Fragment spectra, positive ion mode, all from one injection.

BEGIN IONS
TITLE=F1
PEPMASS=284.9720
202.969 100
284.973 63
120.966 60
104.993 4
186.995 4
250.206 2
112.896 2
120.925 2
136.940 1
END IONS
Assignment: Likely inorganic or metal-containing ion. tR 25 s.

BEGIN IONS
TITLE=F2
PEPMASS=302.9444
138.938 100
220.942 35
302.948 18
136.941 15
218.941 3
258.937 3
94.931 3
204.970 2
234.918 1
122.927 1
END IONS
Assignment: Likely inorganic or metal-containing ion. tR 25 s.

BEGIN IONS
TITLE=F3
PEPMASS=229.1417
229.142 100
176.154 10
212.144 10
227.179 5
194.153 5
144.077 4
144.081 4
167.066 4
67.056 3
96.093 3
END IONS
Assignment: Best ion formula, uncertain: C10H22NaO4+. Another ion of the same compound would help confirm this. tR 30 s.

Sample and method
Organism or sample type: Homo sapiens
Sample metadata: material: cultured liver cells; method: positive mode QTOF; strain: HepG2
Study: Metabolomics Workbench ST000665 - GNPS - Nonalcoholic fatty liver disease (NAFLD) Studies
Keywords: Metabolomics Workbench, ST000665, MS analysis
